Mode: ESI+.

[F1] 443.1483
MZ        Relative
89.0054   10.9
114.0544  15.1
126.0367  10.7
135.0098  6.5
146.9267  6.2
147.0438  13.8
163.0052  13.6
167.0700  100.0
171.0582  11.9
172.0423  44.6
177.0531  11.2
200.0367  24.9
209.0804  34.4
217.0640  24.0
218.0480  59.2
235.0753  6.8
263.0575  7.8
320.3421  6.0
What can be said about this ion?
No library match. Tentative formulas, best first: C19H27N2O8S+ 0.33. Small ions: 167.0700 C9H11O3+, 114.0544 C5H8NO2+. RT = 3.3 min

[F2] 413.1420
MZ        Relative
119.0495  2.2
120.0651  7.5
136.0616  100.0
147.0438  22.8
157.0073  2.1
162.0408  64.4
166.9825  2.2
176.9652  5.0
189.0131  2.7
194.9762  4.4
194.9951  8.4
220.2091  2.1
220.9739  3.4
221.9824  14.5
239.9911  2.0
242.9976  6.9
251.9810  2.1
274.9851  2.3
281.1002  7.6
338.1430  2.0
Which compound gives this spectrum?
[M+H]+ of C15H20N6O8; best candidate, uncertain: N6-Threonylcarbamoyladenosine, CC(O)C(NC(=O)Nc1ncnc2c1ncn2C1OC(CO)C(O)C1O)C(=O)O. Class: Purine nucleosides. Confidence 0.52. RT = 3.0 min.
Possible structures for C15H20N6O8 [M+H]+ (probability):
- N6-Threonylcarbamoyladenosine, CC(O)C(NC(=O)Nc1ncnc2c1ncn2C1OC(CO)C(O)C1O)C(=O)O (0.52)
- something else (0.48)
Peaks:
- m/z 176.9652 C4HO8+
- m/z 162.0408 C6H4N5O+
- m/z 147.0438 C9H7O2+
- m/z 136.0616 C5H6N5+
- m/z 120.0651 C4H10NO3+

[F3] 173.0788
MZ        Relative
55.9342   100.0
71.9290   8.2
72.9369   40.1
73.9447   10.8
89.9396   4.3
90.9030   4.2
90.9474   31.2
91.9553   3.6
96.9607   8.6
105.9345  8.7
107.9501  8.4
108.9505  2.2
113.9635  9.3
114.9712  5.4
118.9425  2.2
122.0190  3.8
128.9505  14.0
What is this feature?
Reads as inorganic or metal-containing ion. Confidence 0.80. RT = 2.8 min

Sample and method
Species: Piper arboreum
Preparation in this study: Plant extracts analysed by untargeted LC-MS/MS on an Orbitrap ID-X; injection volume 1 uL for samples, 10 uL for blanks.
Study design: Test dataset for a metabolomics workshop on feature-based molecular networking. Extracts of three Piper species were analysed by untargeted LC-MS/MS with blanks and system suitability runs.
Method: Orbitrap ID-X, LC-MS/MS
Title: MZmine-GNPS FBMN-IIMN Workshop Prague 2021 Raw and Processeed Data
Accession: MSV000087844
